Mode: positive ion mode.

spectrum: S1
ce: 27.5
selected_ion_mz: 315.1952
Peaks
m/z = 315.1951 | abundance = 279 | assignment = precursor
m/z = 297.1841 | abundance = 230 | assignment = C20H25O2+ (H2O lost)
m/z = 283.0962 | abundance = 197
m/z = 279.1743 | abundance = 138 | assignment = C20H23O+ (2 H2O lost)
m/z = 255.1014 | abundance = 84
m/z = 201.1272 | abundance = 189 | assignment = C14H17O+ (C6H10O2 lost)
m/z = 173.0962 | abundance = 105 | assignment = C12H13O+ (C8H14O2 lost)
m/z = 161.0959 | abundance = 273 | assignment = C11H13O+ (C9H14O2 lost)
m/z = 159.0806 | abundance = 83 | assignment = C11H11O+ (C9H16O2 lost)
m/z = 153.0182 | abundance = 999
m/z = 147.0803 | abundance = 388 | assignment = C10H11O+ (C10H16O2 lost)
m/z = 143.0336 | abundance = 80
m/z = 131.0854 | abundance = 81 | assignment = C10H11+ (C10H16O3 lost)
m/z = 119.0859 | abundance = 118 | assignment = C9H11+ (C11H16O3 lost)
m/z = 109.0289 | abundance = 80 | assignment = C6H5O2+
m/z = 105.0703 | abundance = 115 | assignment = C8H9+
m/z = 95.0862 | abundance = 78 | assignment = C7H11+
m/z = 93.0705 | abundance = 126 | assignment = C7H9+
m/z = 91.0547 | abundance = 107 | assignment = C7H7+
m/z = 85.0288 | abundance = 79 | assignment = C4H5O2+
m/z = 81.0340 | abundance = 76 | assignment = C5H5O+
m/z = 69.0343 | abundance = 82 | assignment = C4H5O+
Interpretation: The ion is C20H27O3+.

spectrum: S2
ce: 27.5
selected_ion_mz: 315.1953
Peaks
m/z = 315.1949 | abundance = 107 | assignment = precursor
m/z = 297.1848 | abundance = 162 | assignment = C20H25O2+ (H2O lost)
m/z = 283.0962 | abundance = 164
m/z = 279.1744 | abundance = 173 | assignment = C20H23O+ (2 H2O lost)
m/z = 213.1272 | abundance = 161 | assignment = C15H17O+ (C5H10O2 lost)
m/z = 199.1115 | abundance = 73 | assignment = C14H15O+ (C6H12O2 lost)
m/z = 187.1117 | abundance = 179 | assignment = C13H15O+ (C7H12O2 lost)
m/z = 185.0961 | abundance = 96 | assignment = C13H13O+ (C7H14O2 lost)
m/z = 173.0960 | abundance = 153 | assignment = C12H13O+ (C8H14O2 lost)
m/z = 161.0961 | abundance = 82 | assignment = C11H13O+ (C9H14O2 lost)
m/z = 153.0182 | abundance = 999
m/z = 143.0336 | abundance = 74
m/z = 123.1169 | abundance = 85 | assignment = C9H15+ (C11H12O3 lost)
m/z = 109.1014 | abundance = 139 | assignment = C8H13+
m/z = 95.0860 | abundance = 248 | assignment = C7H11+
m/z = 93.0705 | abundance = 82 | assignment = C7H9+
m/z = 85.0290 | abundance = 66 | assignment = C4H5O2+
m/z = 81.0705 | abundance = 285 | assignment = C6H9+
m/z = 81.0342 | abundance = 74 | assignment = C5H5O+
m/z = 69.0706 | abundance = 127 | assignment = C5H9+
m/z = 67.0550 | abundance = 112 | assignment = C5H7+
m/z = 55.0550 | abundance = 82 | assignment = C4H7+
Interpretation: The ion is C20H27O3+.

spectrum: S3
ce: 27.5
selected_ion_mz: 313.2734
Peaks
m/z = 313.2737 | abundance = 999 | assignment = precursor
m/z = 299.1153 | abundance = 41
m/z = 298.2740 | abundance = 13
m/z = 298.1072 | abundance = 52
m/z = 257.2471 | abundance = 41 | assignment = C16H33O2+ (C3H4O lost)
m/z = 239.2373 | abundance = 40 | assignment = C16H31O+ (C3H6O2 lost)
m/z = 123.1168 | abundance = 26 | assignment = C9H15+ (C10H22O3 lost)
m/z = 109.1016 | abundance = 65 | assignment = C8H13+
m/z = 103.0757 | abundance = 18 | assignment = C5H11O2+
m/z = 97.1017 | abundance = 40 | assignment = C7H13+
m/z = 95.0861 | abundance = 147 | assignment = C7H11+
m/z = 89.0601 | abundance = 16
m/z = 85.1018 | abundance = 138 | assignment = C6H13+
m/z = 83.0862 | abundance = 68 | assignment = C6H11+
m/z = 81.0706 | abundance = 98 | assignment = C6H9+
m/z = 71.0863 | abundance = 252 | assignment = C5H11+
m/z = 69.0706 | abundance = 67 | assignment = C5H9+
m/z = 67.0550 | abundance = 77 | assignment = C5H7+
m/z = 58.0659 | abundance = 25
m/z = 57.0707 | abundance = 358 | assignment = C4H9+
m/z = 57.0344 | abundance = 124 | assignment = C3H5O+
m/z = 55.0551 | abundance = 50 | assignment = C4H7+
Interpretation: Probably MG 16:0, C19H38O4, as [M+H-H2O]+.

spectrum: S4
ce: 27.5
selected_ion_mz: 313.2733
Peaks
m/z = 313.2737 | abundance = 999 | assignment = precursor
m/z = 299.1148 | abundance = 94
m/z = 298.1072 | abundance = 285
m/z = 257.2477 | abundance = 38 | assignment = C16H33O2+ (C3H4O lost)
m/z = 239.2369 | abundance = 40 | assignment = C16H31O+ (C3H6O2 lost)
m/z = 151.0752 | abundance = 46
m/z = 123.1169 | abundance = 40 | assignment = C9H15+ (C10H22O3 lost)
m/z = 109.1015 | abundance = 106 | assignment = C8H13+
m/z = 107.0494 | abundance = 40 | assignment = C7H7O+
m/z = 97.1014 | abundance = 51 | assignment = C7H13+
m/z = 95.0860 | abundance = 217 | assignment = C7H11+
m/z = 89.0602 | abundance = 29
m/z = 85.1018 | abundance = 191 | assignment = C6H13+
m/z = 83.0860 | abundance = 97 | assignment = C6H11+
m/z = 81.0705 | abundance = 145 | assignment = C6H9+
m/z = 71.0863 | abundance = 329 | assignment = C5H11+
m/z = 69.0706 | abundance = 85 | assignment = C5H9+
m/z = 67.0551 | abundance = 110 | assignment = C5H7+
m/z = 58.0660 | abundance = 84
m/z = 57.0707 | abundance = 509 | assignment = C4H9+
m/z = 57.0343 | abundance = 187 | assignment = C3H5O+
m/z = 55.0551 | abundance = 81 | assignment = C4H7+
Interpretation: Probably MG 16:0, C19H38O4, as [M+H-H2O]+.

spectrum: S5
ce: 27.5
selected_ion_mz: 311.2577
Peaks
m/z = 311.2578 | abundance = 999 | assignment = precursor
m/z = 237.1124 | abundance = 34
m/z = 209.1169 | abundance = 32
m/z = 135.1170 | abundance = 39 | assignment = C10H15+ (C9H20O3 lost)
m/z = 121.1014 | abundance = 56 | assignment = C9H13+ (C10H22O3 lost)
m/z = 111.1171 | abundance = 82 | assignment = C8H15+
m/z = 109.1016 | abundance = 31 | assignment = C8H13+
m/z = 107.0860 | abundance = 37 | assignment = C8H11+
m/z = 97.1016 | abundance = 231 | assignment = C7H13+
m/z = 97.0651 | abundance = 37 | assignment = C6H9O+
m/z = 95.0860 | abundance = 60 | assignment = C7H11+
m/z = 93.0703 | abundance = 57 | assignment = C7H9+
m/z = 85.1018 | abundance = 39 | assignment = C6H13+
m/z = 83.0861 | abundance = 363 | assignment = C6H11+
m/z = 81.0705 | abundance = 80 | assignment = C6H9+
m/z = 79.0549 | abundance = 41 | assignment = C6H7+
m/z = 71.0863 | abundance = 115 | assignment = C5H11+
m/z = 69.0706 | abundance = 403 | assignment = C5H9+
m/z = 67.0550 | abundance = 60 | assignment = C5H7+
m/z = 57.0707 | abundance = 165 | assignment = C4H9+
m/z = 57.0343 | abundance = 141 | assignment = C3H5O+
m/z = 55.0551 | abundance = 343 | assignment = C4H7+
Interpretation: Tentatively the lipid MG 16:1 (C19H36O4, [M+H-H2O]+).

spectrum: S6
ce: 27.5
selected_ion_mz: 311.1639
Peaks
m/z = 311.1638 | abundance = 999 | assignment = precursor
m/z = 293.1529 | abundance = 139 | assignment = C20H21O2+ (H2O lost)
m/z = 269.1169 | abundance = 68 | assignment = C17H17O3+ (C3H6 lost)
m/z = 265.1586 | abundance = 114 | assignment = C19H21O+ (CH2O2 lost)
m/z = 225.1270 | abundance = 66 | assignment = C16H17O+ (C4H6O2 lost)
m/z = 209.0959 | abundance = 64 | assignment = C15H13O+ (C5H10O2 lost)
m/z = 207.1169 | abundance = 78 | assignment = C16H15+ (C4H8O3 lost)
m/z = 203.1065 | abundance = 72 | assignment = C13H15O2+ (C7H8O lost)
m/z = 199.1124 | abundance = 61 | assignment = C14H15O+ (C6H8O2 lost)
m/z = 197.0959 | abundance = 97 | assignment = C14H13O+ (C6H10O2 lost)
m/z = 187.1118 | abundance = 66 | assignment = C13H15O+ (C7H8O2 lost)
m/z = 161.0958 | abundance = 143 | assignment = C11H13O+ (C9H10O2 lost)
m/z = 159.0806 | abundance = 175 | assignment = C11H11O+ (C9H12O2 lost)
m/z = 147.0807 | abundance = 87 | assignment = C10H11O+ (C10H12O2 lost)
m/z = 143.0855 | abundance = 80 | assignment = C11H11+ (C9H12O3 lost)
m/z = 135.0806 | abundance = 59 | assignment = C9H11O+ (C11H12O2 lost)
m/z = 131.0854 | abundance = 62 | assignment = C10H11+ (C10H12O3 lost)
m/z = 119.0857 | abundance = 121 | assignment = C9H11+ (C11H12O3 lost)
m/z = 105.0700 | abundance = 71 | assignment = C8H9+
m/z = 95.0497 | abundance = 91 | assignment = C6H7O+
m/z = 91.0547 | abundance = 140 | assignment = C7H7+
m/z = 69.0343 | abundance = 177 | assignment = C4H5O+
Interpretation: [M+H-H2O]+ of C20H24O4; a weak lead is Crocetin, CC(C=CC=C(C)C(=O)O)=CC=CC=C(C)C=CC=C(C)C(=O)O or something close to it.
Chance of each structure for C20H24O4 [M+H-H2O]+: 0.40 Crocetin, CC(C=CC=C(C)C(=O)O)=CC=CC=C(C)C=CC=C(C)C(=O)O; 0.07 CC(C=O)=CC=CC(=CC=CC=C(C=CC=C(C)C=O)CO)CO; 0.53 other

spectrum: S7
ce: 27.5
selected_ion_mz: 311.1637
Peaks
m/z = 311.1633 | abundance = 999 | assignment = precursor
m/z = 293.1514 | abundance = 138
m/z = 265.1592 | abundance = 115 | assignment = C19H21O+ (CH2O2 lost)
m/z = 237.1107 | abundance = 299
m/z = 209.1164 | abundance = 346 | assignment = C12H17O3+ (C8H6 lost)
m/z = 161.0960 | abundance = 130 | assignment = C11H13O+ (C9H10O2 lost)
m/z = 159.0806 | abundance = 205 | assignment = C11H11O+ (C9H12O2 lost)
m/z = 143.0854 | abundance = 90 | assignment = C11H11+ (C9H12O3 lost)
m/z = 133.1009 | abundance = 84 | assignment = C10H13+ (C10H10O3 lost)
m/z = 119.0858 | abundance = 160 | assignment = C9H11+ (C11H12O3 lost)
m/z = 117.0701 | abundance = 89 | assignment = C9H9+ (C11H14O3 lost)
m/z = 109.0650 | abundance = 89 | assignment = C7H9O+
m/z = 107.0857 | abundance = 101 | assignment = C8H11+
m/z = 105.0702 | abundance = 168 | assignment = C8H9+
m/z = 95.0857 | abundance = 89 | assignment = C7H11+
m/z = 95.0497 | abundance = 115 | assignment = C6H7O+
m/z = 93.0702 | abundance = 108 | assignment = C7H9+
m/z = 91.0547 | abundance = 181 | assignment = C7H7+
m/z = 81.0705 | abundance = 117 | assignment = C6H9+
m/z = 69.0344 | abundance = 144 | assignment = C4H5O+
m/z = 67.0550 | abundance = 114 | assignment = C5H7+
m/z = 57.0705 | abundance = 102 | assignment = C4H9+
Interpretation: Tentatively Crocetin, CC(C=CC=C(C)C(=O)O)=CC=CC=C(C)C=CC=C(C)C(=O)O (C20H24O4, [M+H-H2O]+).
Chance of each structure for C20H24O4 [M+H-H2O]+: 0.69 Crocetin, CC(C=CC=C(C)C(=O)O)=CC=CC=C(C)C=CC=C(C)C(=O)O; 0.03 CC(C=O)=CC=CC(=CC=CC=C(C=CC=C(C)C=O)CO)CO; 0.28 other

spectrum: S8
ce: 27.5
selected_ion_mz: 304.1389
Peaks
m/z = 287.0550 | abundance = 71
m/z = 259.0597 | abundance = 191
m/z = 250.1073 | abundance = 77 | assignment = C13H16NO4+ (3 H2O lost)
m/z = 231.0652 | abundance = 129
m/z = 208.0967 | abundance = 136 | assignment = C11H14NO3+ (C2H8O4 lost)
m/z = 184.0969 | abundance = 645 | assignment = C9H14NO3+ (C4H8O4 lost)
m/z = 155.0339 | abundance = 61 | assignment = C7H7O4+ (C6H15NO3 lost)
m/z = 153.0181 | abundance = 318 | assignment = C7H5O4+ (C6H17NO3 lost)
m/z = 149.0234 | abundance = 196 | assignment = C8H5O3+ (C5H17NO4 lost)
m/z = 145.0494 | abundance = 68 | assignment = C6H9O4+ (C7H13NO3 lost)
m/z = 142.0863 | abundance = 999 | assignment = C7H12NO2+ (C6H10O5 lost)
m/z = 127.0392 | abundance = 169 | assignment = C6H7O3+ (C7H15NO4 lost)
m/z = 123.0443 | abundance = 230 | assignment = C7H7O2+ (C6H15NO5 lost)
m/z = 114.0916 | abundance = 188 | assignment = C6H12NO+ (C7H10O6 lost)
m/z = 109.0287 | abundance = 111 | assignment = C6H5O2+ (C7H17NO5 lost)
m/z = 97.0289 | abundance = 365 | assignment = C5H5O2+
m/z = 85.0290 | abundance = 556 | assignment = C4H5O2+
m/z = 81.0342 | abundance = 75 | assignment = C5H5O+
m/z = 71.0863 | abundance = 186 | assignment = C5H11+
m/z = 69.0706 | abundance = 328 | assignment = C5H9+
m/z = 69.0342 | abundance = 99 | assignment = C4H5O+
m/z = 60.0452 | abundance = 71 | assignment = C2H6NO+
Interpretation: Ion C13H22NO7+, likely [M+H]+ of C13H21NO7; structure open.

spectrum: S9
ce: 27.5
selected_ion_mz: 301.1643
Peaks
m/z = 301.1644 | abundance = 763 | assignment = precursor
m/z = 227.1272 | abundance = 160 | assignment = C12H19O4+ (C3H6O2 lost)
m/z = 189.1121 | abundance = 294 | assignment = C9H17O4+ (C6H8O2 lost)
m/z = 157.0861 | abundance = 418 | assignment = C8H13O3+ (C7H12O3 lost)
m/z = 143.0704 | abundance = 207 | assignment = C7H11O3+ (C8H14O3 lost)
m/z = 133.1013 | abundance = 158 | assignment = C10H13+ (C5H12O6 lost)
m/z = 129.0547 | abundance = 999 | assignment = C6H9O3+ (C9H16O3 lost)
m/z = 125.0962 | abundance = 244 | assignment = C8H13O+ (C7H12O5 lost)
m/z = 116.0471 | abundance = 440
m/z = 107.0860 | abundance = 211 | assignment = C8H11+ (C7H14O6 lost)
m/z = 97.1016 | abundance = 241 | assignment = C7H13+
m/z = 95.0860 | abundance = 261 | assignment = C7H11+
m/z = 93.0703 | abundance = 220 | assignment = C7H9+
m/z = 91.0546 | abundance = 198 | assignment = C7H7+
m/z = 83.0498 | abundance = 204 | assignment = C5H7O+
m/z = 81.0705 | abundance = 279 | assignment = C6H9+
m/z = 79.0549 | abundance = 323 | assignment = C6H7+
m/z = 73.0291 | abundance = 180 | assignment = C3H5O2+
m/z = 67.0550 | abundance = 280 | assignment = C5H7+
m/z = 57.0343 | abundance = 562 | assignment = C3H5O+
m/z = 55.0550 | abundance = 317 | assignment = C4H7+
m/z = 55.0187 | abundance = 342 | assignment = C3H3O+
Interpretation: Ion C15H25O6+, likely [M+H]+ of C15H24O6; structure open.
Chance of each structure for C15H24O6 [M+H]+: 0.49 bis(oxiran-2-ylmethyl) nonanedioate, O=C(CCCCCCCC(=O)OCC1CO1)OCC1CO1; 0.05 2-[[2,3-bis(oxiran-2-ylmethoxy)cyclohexyl]oxymethyl]oxirane, C1CC(OCC2CO2)C(OCC2CO2)C(OCC2CO2)C1; 0.46 other

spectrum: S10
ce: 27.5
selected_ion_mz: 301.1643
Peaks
m/z = 301.1646 | abundance = 903 | assignment = precursor
m/z = 227.1270 | abundance = 178 | assignment = C12H19O4+ (C3H6O2 lost)
m/z = 189.1121 | abundance = 367 | assignment = C9H17O4+ (C6H8O2 lost)
m/z = 157.0861 | abundance = 467 | assignment = C8H13O3+ (C7H12O3 lost)
m/z = 143.0701 | abundance = 196 | assignment = C7H11O3+ (C8H14O3 lost)
m/z = 129.0546 | abundance = 999 | assignment = C6H9O3+ (C9H16O3 lost)
m/z = 125.0964 | abundance = 224 | assignment = C8H13O+ (C7H12O5 lost)
m/z = 116.0471 | abundance = 437
m/z = 107.0859 | abundance = 191 | assignment = C8H11+ (C7H14O6 lost)
m/z = 105.0701 | abundance = 152 | assignment = C8H9+ (C7H16O6 lost)
m/z = 97.1016 | abundance = 222 | assignment = C7H13+
m/z = 95.0496 | abundance = 176 | assignment = C6H7O+
m/z = 93.0704 | abundance = 217 | assignment = C7H9+
m/z = 91.0547 | abundance = 200 | assignment = C7H7+
m/z = 83.0498 | abundance = 188 | assignment = C5H7O+
m/z = 81.0706 | abundance = 253 | assignment = C6H9+
m/z = 79.0548 | abundance = 299 | assignment = C6H7+
m/z = 73.0291 | abundance = 155 | assignment = C3H5O2+
m/z = 67.0550 | abundance = 303 | assignment = C5H7+
m/z = 57.0343 | abundance = 527 | assignment = C3H5O+
m/z = 55.0550 | abundance = 341 | assignment = C4H7+
m/z = 55.0187 | abundance = 314 | assignment = C3H3O+
Interpretation: Ion C15H25O6+, likely [M+H]+ of C15H24O6; structure open.
Chance of each structure for C15H24O6 [M+H]+: 0.49 bis(oxiran-2-ylmethyl) nonanedioate, O=C(CCCCCCCC(=O)OCC1CO1)OCC1CO1; 0.05 2-[[2,3-bis(oxiran-2-ylmethoxy)cyclohexyl]oxymethyl]oxirane, C1CC(OCC2CO2)C(OCC2CO2)C(OCC2CO2)C1; 0.46 other

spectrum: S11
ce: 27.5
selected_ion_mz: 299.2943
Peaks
m/z = 281.1896 | abundance = 94
m/z = 263.2724 | abundance = 81
m/z = 203.1061 | abundance = 81
m/z = 147.0804 | abundance = 104
m/z = 137.1324 | abundance = 172 | assignment = C10H17+ (C9H22O2 lost)
m/z = 123.1170 | abundance = 306 | assignment = C9H15+ (C10H24O2 lost)
m/z = 119.0857 | abundance = 91
m/z = 111.1171 | abundance = 187 | assignment = C8H15+ (C11H24O2 lost)
m/z = 109.1015 | abundance = 563 | assignment = C8H13+ (C11H26O2 lost)
m/z = 105.0701 | abundance = 83
m/z = 97.1016 | abundance = 316 | assignment = C7H13+
m/z = 95.0860 | abundance = 921 | assignment = C7H11+
m/z = 93.0704 | abundance = 96 | assignment = C7H9+
m/z = 85.1018 | abundance = 86 | assignment = C6H13+
m/z = 83.0861 | abundance = 395 | assignment = C6H11+
m/z = 81.0705 | abundance = 999 | assignment = C6H9+
m/z = 79.0548 | abundance = 82 | assignment = C6H7+
m/z = 71.0862 | abundance = 179 | assignment = C5H11+
m/z = 69.0706 | abundance = 478 | assignment = C5H9+
m/z = 67.0549 | abundance = 417 | assignment = C5H7+
m/z = 57.0707 | abundance = 292 | assignment = C4H9+
m/z = 55.0550 | abundance = 291 | assignment = C4H7+
Interpretation: Ion C19H39O2+, likely [M+H]+ of C19H38O2; structure open.
Chance of each structure for C19H38O2 [M+H]+: 0.07 nonadec-10-ene-1,2-diol, CCCCCCCCC=CCCCCCCCC(O)CO; 0.05 10-hydroxynonadecan-2-one, CCCCCCCCCC(O)CCCCCCCC(C)=O; 0.88 other

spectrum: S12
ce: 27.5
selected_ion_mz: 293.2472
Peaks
m/z = 293.2474 | abundance = 244 | assignment = precursor
m/z = 261.2213 | abundance = 73 | assignment = C18H29O+ (CH4O lost)
m/z = 243.2104 | abundance = 38
m/z = 145.1015 | abundance = 35
m/z = 137.1327 | abundance = 76 | assignment = C10H17+ (C9H16O2 lost)
m/z = 135.1166 | abundance = 58 | assignment = C10H15+ (C9H18O2 lost)
m/z = 131.0858 | abundance = 38
m/z = 123.1170 | abundance = 205 | assignment = C9H15+ (C10H18O2 lost)
m/z = 121.1011 | abundance = 68 | assignment = C9H13+ (C10H20O2 lost)
m/z = 119.0858 | abundance = 39
m/z = 109.1015 | abundance = 369 | assignment = C8H13+ (C11H20O2 lost)
m/z = 107.0859 | abundance = 90 | assignment = C8H11+ (C11H22O2 lost)
m/z = 105.0703 | abundance = 35
m/z = 95.0860 | abundance = 809 | assignment = C7H11+ (C12H22O2 lost)
m/z = 93.0704 | abundance = 119 | assignment = C7H9+
m/z = 91.0547 | abundance = 49 | assignment = C7H7+
m/z = 83.0861 | abundance = 46 | assignment = C6H11+
m/z = 81.0705 | abundance = 999 | assignment = C6H9+
m/z = 79.0549 | abundance = 107 | assignment = C6H7+
m/z = 69.0706 | abundance = 86 | assignment = C5H9+
m/z = 67.0550 | abundance = 941 | assignment = C5H7+
m/z = 55.0550 | abundance = 79 | assignment = C4H7+
Interpretation: Tentatively the lipid FA 18:3 methyl ester (C19H32O2, [M+H]+).

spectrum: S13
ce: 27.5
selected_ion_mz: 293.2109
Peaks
m/z = 293.2104 | abundance = 613 | assignment = precursor
m/z = 275.2002 | abundance = 615 | assignment = C18H27O2+ (H2O lost)
m/z = 237.1489 | abundance = 225 | assignment = C14H21O3+ (C4H8 lost)
m/z = 233.1170 | abundance = 999
m/z = 191.0702 | abundance = 212
m/z = 178.0624 | abundance = 693
m/z = 177.0546 | abundance = 781
m/z = 159.1168 | abundance = 153 | assignment = C12H15+ (C6H14O3 lost)
m/z = 135.0804 | abundance = 170 | assignment = C9H11O+ (C9H18O2 lost)
m/z = 133.1011 | abundance = 166 | assignment = C10H13+ (C8H16O3 lost)
m/z = 119.0857 | abundance = 220 | assignment = C9H11+ (C9H18O3 lost)
m/z = 107.0858 | abundance = 314 | assignment = C8H11+ (C10H18O3 lost)
m/z = 105.0702 | abundance = 248 | assignment = C8H9+ (C10H20O3 lost)
m/z = 95.0860 | abundance = 274 | assignment = C7H11+ (C11H18O3 lost)
m/z = 95.0496 | abundance = 445 | assignment = C6H7O+ (C12H22O2 lost)
m/z = 93.0704 | abundance = 430 | assignment = C7H9+
m/z = 91.0548 | abundance = 286 | assignment = C7H7+
m/z = 81.0706 | abundance = 330 | assignment = C6H9+
m/z = 79.0548 | abundance = 302 | assignment = C6H7+
m/z = 69.0707 | abundance = 584 | assignment = C5H9+
m/z = 67.0551 | abundance = 270 | assignment = C5H7+
m/z = 55.0550 | abundance = 165 | assignment = C4H7+
Interpretation: The ion is C18H29O3+.

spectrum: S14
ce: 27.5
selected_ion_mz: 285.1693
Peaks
m/z = 285.1689 | abundance = 965 | assignment = precursor
m/z = 253.0860 | abundance = 332
m/z = 225.0902 | abundance = 202
m/z = 211.1326 | abundance = 871 | assignment = C12H19O3+ (C3H6O2 lost)
m/z = 193.1223 | abundance = 999 | assignment = C12H17O2+ (C3H8O3 lost)
m/z = 175.1119 | abundance = 267 | assignment = C12H15O+ (C3H10O4 lost)
m/z = 147.1169 | abundance = 250 | assignment = C11H15+ (C4H10O5 lost)
m/z = 119.0857 | abundance = 347 | assignment = C9H11+ (C6H14O5 lost)
m/z = 111.0808 | abundance = 220 | assignment = C7H11O+ (C8H14O4 lost)
m/z = 105.0702 | abundance = 377 | assignment = C8H9+ (C7H16O5 lost)
m/z = 95.0860 | abundance = 248 | assignment = C7H11+ (C8H14O5 lost)
m/z = 95.0497 | abundance = 435 | assignment = C6H7O+ (C9H18O4 lost)
m/z = 93.0704 | abundance = 282 | assignment = C7H9+ (C8H16O5 lost)
m/z = 91.0547 | abundance = 444 | assignment = C7H7+ (C8H18O5 lost)
m/z = 85.0290 | abundance = 990 | assignment = C4H5O2+
m/z = 83.0861 | abundance = 361 | assignment = C6H11+
m/z = 81.0705 | abundance = 515 | assignment = C6H9+
m/z = 81.0341 | abundance = 910 | assignment = C5H5O+
m/z = 79.0549 | abundance = 331 | assignment = C6H7+
m/z = 67.0550 | abundance = 387 | assignment = C5H7+
m/z = 57.0343 | abundance = 493 | assignment = C3H5O+
m/z = 55.0550 | abundance = 270 | assignment = C4H7+
Interpretation: Ion C15H25O5+, likely [M+H]+ of C15H24O5; structure open.
Chance of each structure for C15H24O5 [M+H]+: 0.11 O=C(CCCCCCCc1ccco1)OCC(O)CO (in silico); 0.10 CCC=CCC1C(=O)CCC1CC(=O)OCC(O)CO; 0.79 other

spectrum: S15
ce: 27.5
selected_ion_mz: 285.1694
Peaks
m/z = 285.1694 | abundance = 999 | assignment = precursor
m/z = 211.1326 | abundance = 716 | assignment = C12H19O3+ (C3H6O2 lost)
m/z = 193.1223 | abundance = 954 | assignment = C12H17O2+ (C3H8O3 lost)
m/z = 175.1116 | abundance = 271 | assignment = C12H15O+ (C3H10O4 lost)
m/z = 147.1168 | abundance = 252 | assignment = C11H15+ (C4H10O5 lost)
m/z = 121.1015 | abundance = 181 | assignment = C9H13+ (C6H12O5 lost)
m/z = 119.0857 | abundance = 311 | assignment = C9H11+ (C6H14O5 lost)
m/z = 111.0807 | abundance = 180 | assignment = C7H11O+ (C8H14O4 lost)
m/z = 105.0703 | abundance = 386 | assignment = C8H9+ (C7H16O5 lost)
m/z = 95.0860 | abundance = 200 | assignment = C7H11+ (C8H14O5 lost)
m/z = 95.0496 | abundance = 389 | assignment = C6H7O+ (C9H18O4 lost)
m/z = 93.0703 | abundance = 290 | assignment = C7H9+ (C8H16O5 lost)
m/z = 91.0547 | abundance = 467 | assignment = C7H7+ (C8H18O5 lost)
m/z = 85.0290 | abundance = 843 | assignment = C4H5O2+
m/z = 83.0861 | abundance = 333 | assignment = C6H11+
m/z = 83.0498 | abundance = 179 | assignment = C5H7O+
m/z = 81.0705 | abundance = 533 | assignment = C6H9+
m/z = 81.0341 | abundance = 777 | assignment = C5H5O+
m/z = 79.0549 | abundance = 353 | assignment = C6H7+
m/z = 67.0550 | abundance = 385 | assignment = C5H7+
m/z = 57.0343 | abundance = 493 | assignment = C3H5O+
m/z = 55.0551 | abundance = 222 | assignment = C4H7+
Interpretation: Ion C15H25O5+, likely [M+H]+ of C15H24O5; structure open. Class: Fatty Acyls.
Chance of each structure for C15H24O5 [M+H]+: 0.11 O=C(CCCCCCCc1ccco1)OCC(O)CO (in silico); 0.10 CCC=CCC1C(=O)CCC1CC(=O)OCC(O)CO; 0.79 other

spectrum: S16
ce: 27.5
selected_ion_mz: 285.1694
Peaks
m/z = 285.1696 | abundance = 968 | assignment = precursor
m/z = 211.1329 | abundance = 821 | assignment = C12H19O3+ (C3H6O2 lost)
m/z = 193.1224 | abundance = 999 | assignment = C12H17O2+ (C3H8O3 lost)
m/z = 175.1118 | abundance = 276 | assignment = C12H15O+ (C3H10O4 lost)
m/z = 157.1011 | abundance = 198 | assignment = C12H13+ (C3H12O5 lost)
m/z = 147.1168 | abundance = 255 | assignment = C11H15+ (C4H10O5 lost)
m/z = 119.0858 | abundance = 249 | assignment = C9H11+ (C6H14O5 lost)
m/z = 111.0808 | abundance = 202 | assignment = C7H11O+ (C8H14O4 lost)
m/z = 105.0703 | abundance = 321 | assignment = C8H9+ (C7H16O5 lost)
m/z = 95.0859 | abundance = 175 | assignment = C7H11+ (C8H14O5 lost)
m/z = 95.0497 | abundance = 390 | assignment = C6H7O+ (C9H18O4 lost)
m/z = 93.0704 | abundance = 222 | assignment = C7H9+ (C8H16O5 lost)
m/z = 91.0548 | abundance = 375 | assignment = C7H7+ (C8H18O5 lost)
m/z = 85.0290 | abundance = 801 | assignment = C4H5O2+
m/z = 83.0861 | abundance = 308 | assignment = C6H11+
m/z = 83.0498 | abundance = 173 | assignment = C5H7O+
m/z = 81.0706 | abundance = 404 | assignment = C6H9+
m/z = 81.0341 | abundance = 812 | assignment = C5H5O+
m/z = 79.0549 | abundance = 325 | assignment = C6H7+
m/z = 67.0550 | abundance = 363 | assignment = C5H7+
m/z = 57.0344 | abundance = 480 | assignment = C3H5O+
m/z = 55.0551 | abundance = 211 | assignment = C4H7+
Interpretation: Ion C15H25O5+, likely [M+H]+ of C15H24O5; structure open. Class: Fatty Acyls.
Chance of each structure for C15H24O5 [M+H]+: 0.11 O=C(CCCCCCCc1ccco1)OCC(O)CO (in silico); 0.10 CCC=CCC1C(=O)CCC1CC(=O)OCC(O)CO; 0.79 other

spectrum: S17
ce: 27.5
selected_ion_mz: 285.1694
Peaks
m/z = 285.1693 | abundance = 999 | assignment = precursor
m/z = 211.1327 | abundance = 779 | assignment = C12H19O3+ (C3H6O2 lost)
m/z = 193.1223 | abundance = 934 | assignment = C12H17O2+ (C3H8O3 lost)
m/z = 175.1117 | abundance = 235 | assignment = C12H15O+ (C3H10O4 lost)
m/z = 157.1014 | abundance = 213 | assignment = C12H13+ (C3H12O5 lost)
m/z = 147.1167 | abundance = 239 | assignment = C11H15+ (C4H10O5 lost)
m/z = 119.0857 | abundance = 264 | assignment = C9H11+ (C6H14O5 lost)
m/z = 111.0808 | abundance = 175 | assignment = C7H11O+ (C8H14O4 lost)
m/z = 105.0703 | abundance = 298 | assignment = C8H9+ (C7H16O5 lost)
m/z = 95.0860 | abundance = 178 | assignment = C7H11+ (C8H14O5 lost)
m/z = 95.0496 | abundance = 340 | assignment = C6H7O+ (C9H18O4 lost)
m/z = 93.0704 | abundance = 249 | assignment = C7H9+ (C8H16O5 lost)
m/z = 91.0547 | abundance = 366 | assignment = C7H7+ (C8H18O5 lost)
m/z = 85.0290 | abundance = 736 | assignment = C4H5O2+
m/z = 83.0862 | abundance = 279 | assignment = C6H11+
m/z = 83.0498 | abundance = 164 | assignment = C5H7O+
m/z = 81.0705 | abundance = 402 | assignment = C6H9+
m/z = 81.0341 | abundance = 686 | assignment = C5H5O+
m/z = 79.0549 | abundance = 265 | assignment = C6H7+
m/z = 67.0550 | abundance = 360 | assignment = C5H7+
m/z = 57.0343 | abundance = 410 | assignment = C3H5O+
m/z = 55.0551 | abundance = 210 | assignment = C4H7+
Interpretation: Ion C15H25O5+, likely [M+H]+ of C15H24O5; structure open.
Chance of each structure for C15H24O5 [M+H]+: 0.11 O=C(CCCCCCCc1ccco1)OCC(O)CO (in silico); 0.10 CCC=CCC1C(=O)CCC1CC(=O)OCC(O)CO; 0.79 other

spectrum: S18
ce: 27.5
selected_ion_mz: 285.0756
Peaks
m/z = 285.0760 | abundance = 83 | assignment = precursor
m/z = 243.0653 | abundance = 167 | assignment = C14H11O4+ (C2H2O lost)
m/z = 197.0597 | abundance = 47 | assignment = C13H9O2+ (C3H4O3 lost)
m/z = 191.0338 | abundance = 999 | assignment = C10H7O4+ (C6H6O lost)
m/z = 183.0287 | abundance = 31
m/z = 163.0390 | abundance = 141 | assignment = C9H7O3+ (C7H6O2 lost)
m/z = 147.0441 | abundance = 59 | assignment = C9H7O2+ (C7H6O3 lost)
m/z = 135.0440 | abundance = 113 | assignment = C8H7O2+ (C8H6O3 lost)
m/z = 121.0286 | abundance = 54 | assignment = C7H5O2+ (C9H8O3 lost)
m/z = 107.0495 | abundance = 55 | assignment = C7H7O+ (C9H6O4 lost)
m/z = 79.0549 | abundance = 34
Interpretation: [M+H]+ of C16H12O5; a weak lead is O=C1CC(c2ccc(O)cc2)c2cc3c(cc2O1)OCO3 or something close to it.
Chance of each structure for C16H12O5 [M+H]+: 0.35 O=C1CC(c2ccc(O)cc2)c2cc3c(cc2O1)OCO3; 0.65 other

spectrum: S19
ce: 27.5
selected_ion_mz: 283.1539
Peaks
m/z = 283.1533 | abundance = 410 | assignment = precursor
m/z = 227.1277 | abundance = 999 | assignment = C12H19O4+ (C3H4O lost)
m/z = 181.1224 | abundance = 150 | assignment = C11H17O2+ (C4H6O3 lost)
m/z = 163.1118 | abundance = 616 | assignment = C11H15O+ (C4H8O4 lost)
m/z = 145.1013 | abundance = 296 | assignment = C11H13+ (C4H10O5 lost)
m/z = 135.1169 | abundance = 416 | assignment = C10H15+ (C5H8O5 lost)
m/z = 121.1015 | abundance = 133 | assignment = C9H13+ (C6H10O5 lost)
m/z = 119.0855 | abundance = 77 | assignment = C9H11+ (C6H12O5 lost)
m/z = 117.0701 | abundance = 102 | assignment = C9H9+ (C6H14O5 lost)
m/z = 107.0860 | abundance = 239 | assignment = C8H11+ (C7H12O5 lost)
m/z = 107.0493 | abundance = 93 | assignment = C7H7O+ (C8H16O4 lost)
m/z = 105.0702 | abundance = 88 | assignment = C8H9+ (C7H14O5 lost)
m/z = 95.0860 | abundance = 359 | assignment = C7H11+ (C8H12O5 lost)
m/z = 93.0704 | abundance = 317 | assignment = C7H9+ (C8H14O5 lost)
m/z = 91.0547 | abundance = 81 | assignment = C7H7+ (C8H16O5 lost)
m/z = 83.0860 | abundance = 78 | assignment = C6H11+
m/z = 81.0705 | abundance = 223 | assignment = C6H9+
m/z = 79.0549 | abundance = 284 | assignment = C6H7+
m/z = 69.0705 | abundance = 88 | assignment = C5H9+
m/z = 67.0551 | abundance = 172 | assignment = C5H7+
m/z = 57.0344 | abundance = 123 | assignment = C3H5O+
m/z = 55.0551 | abundance = 98 | assignment = C4H7+
Interpretation: Ion C15H23O5+, likely [M+H]+ of C15H22O5; structure open.

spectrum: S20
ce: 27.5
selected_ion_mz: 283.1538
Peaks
m/z = 283.1532 | abundance = 999 | assignment = precursor
m/z = 209.1169 | abundance = 179 | assignment = C12H17O3+ (C3H6O2 lost)
m/z = 163.1117 | abundance = 654 | assignment = C11H15O+ (C4H8O4 lost)
m/z = 145.1011 | abundance = 367 | assignment = C11H13+ (C4H10O5 lost)
m/z = 135.1168 | abundance = 312 | assignment = C10H15+ (C5H8O5 lost)
m/z = 121.1014 | abundance = 220 | assignment = C9H13+ (C6H10O5 lost)
m/z = 119.0856 | abundance = 221 | assignment = C9H11+ (C6H12O5 lost)
m/z = 107.0858 | abundance = 251 | assignment = C8H11+ (C7H12O5 lost)
m/z = 105.0704 | abundance = 215 | assignment = C8H9+ (C7H14O5 lost)
m/z = 95.0860 | abundance = 190 | assignment = C7H11+ (C8H12O5 lost)
m/z = 93.0704 | abundance = 472 | assignment = C7H9+ (C8H14O5 lost)
m/z = 91.0547 | abundance = 218 | assignment = C7H7+ (C8H16O5 lost)
m/z = 83.0862 | abundance = 271 | assignment = C6H11+
m/z = 83.0498 | abundance = 305 | assignment = C5H7O+
m/z = 83.0133 | abundance = 240 | assignment = C4H3O2+
m/z = 81.0705 | abundance = 391 | assignment = C6H9+
m/z = 81.0341 | abundance = 203 | assignment = C5H5O+
m/z = 79.0549 | abundance = 386 | assignment = C6H7+
m/z = 67.0550 | abundance = 246 | assignment = C5H7+
m/z = 57.0343 | abundance = 397 | assignment = C3H5O+
m/z = 55.0551 | abundance = 407 | assignment = C4H7+
m/z = 55.0187 | abundance = 232 | assignment = C3H3O+
Interpretation: Ion C15H23O5+, likely [M+H]+ of C15H22O5; structure open.

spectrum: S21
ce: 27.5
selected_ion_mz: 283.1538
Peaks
m/z = 283.1536 | abundance = 999 | assignment = precursor
m/z = 209.1174 | abundance = 230 | assignment = C12H17O3+ (C3H6O2 lost)
m/z = 163.1117 | abundance = 684 | assignment = C11H15O+ (C4H8O4 lost)
m/z = 145.1012 | abundance = 387 | assignment = C11H13+ (C4H10O5 lost)
m/z = 135.1169 | abundance = 316 | assignment = C10H15+ (C5H8O5 lost)
m/z = 123.0805 | abundance = 194 | assignment = C8H11O+ (C7H12O4 lost)
m/z = 121.1015 | abundance = 199 | assignment = C9H13+ (C6H10O5 lost)
m/z = 119.0857 | abundance = 201 | assignment = C9H11+ (C6H12O5 lost)
m/z = 107.0859 | abundance = 245 | assignment = C8H11+ (C7H12O5 lost)
m/z = 105.0703 | abundance = 215 | assignment = C8H9+ (C7H14O5 lost)
m/z = 93.0704 | abundance = 533 | assignment = C7H9+ (C8H14O5 lost)
m/z = 91.0548 | abundance = 253 | assignment = C7H7+ (C8H16O5 lost)
m/z = 83.0861 | abundance = 229 | assignment = C6H11+
m/z = 83.0498 | abundance = 300 | assignment = C5H7O+
m/z = 83.0134 | abundance = 270 | assignment = C4H3O2+
m/z = 81.0705 | abundance = 430 | assignment = C6H9+
m/z = 81.0342 | abundance = 208 | assignment = C5H5O+
m/z = 79.0549 | abundance = 436 | assignment = C6H7+
m/z = 67.0551 | abundance = 290 | assignment = C5H7+
m/z = 57.0343 | abundance = 406 | assignment = C3H5O+
m/z = 55.0551 | abundance = 464 | assignment = C4H7+
m/z = 55.0187 | abundance = 278 | assignment = C3H3O+
Interpretation: Ion C15H23O5+, likely [M+H]+ of C15H22O5; structure open.

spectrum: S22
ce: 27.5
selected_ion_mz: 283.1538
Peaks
m/z = 283.1538 | abundance = 999 | assignment = precursor
m/z = 209.1171 | abundance = 194 | assignment = C12H17O3+ (C3H6O2 lost)
m/z = 163.1118 | abundance = 605 | assignment = C11H15O+ (C4H8O4 lost)
m/z = 145.1010 | abundance = 354 | assignment = C11H13+ (C4H10O5 lost)
m/z = 135.1169 | abundance = 275 | assignment = C10H15+ (C5H8O5 lost)
m/z = 123.0806 | abundance = 159 | assignment = C8H11O+ (C7H12O4 lost)
m/z = 121.1016 | abundance = 160 | assignment = C9H13+ (C6H10O5 lost)
m/z = 119.0857 | abundance = 173 | assignment = C9H11+ (C6H12O5 lost)
m/z = 107.0859 | abundance = 255 | assignment = C8H11+ (C7H12O5 lost)
m/z = 95.0860 | abundance = 193 | assignment = C7H11+ (C8H12O5 lost)
m/z = 93.0704 | abundance = 535 | assignment = C7H9+ (C8H14O5 lost)
m/z = 91.0548 | abundance = 286 | assignment = C7H7+ (C8H16O5 lost)
m/z = 83.0862 | abundance = 281 | assignment = C6H11+
m/z = 83.0498 | abundance = 284 | assignment = C5H7O+
m/z = 83.0133 | abundance = 269 | assignment = C4H3O2+
m/z = 81.0705 | abundance = 424 | assignment = C6H9+
m/z = 81.0341 | abundance = 240 | assignment = C5H5O+
m/z = 79.0549 | abundance = 358 | assignment = C6H7+
m/z = 67.0551 | abundance = 318 | assignment = C5H7+
m/z = 57.0344 | abundance = 356 | assignment = C3H5O+
m/z = 55.0551 | abundance = 435 | assignment = C4H7+
m/z = 55.0187 | abundance = 278 | assignment = C3H3O+
Interpretation: Ion C15H23O5+, likely [M+H]+ of C15H22O5; structure open.

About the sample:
Study organism: Vernicia fordii
Acquired on: Q Exactive
Project: Reference metabolome of Vernicia fordii, several tissues, redundant spectra removed
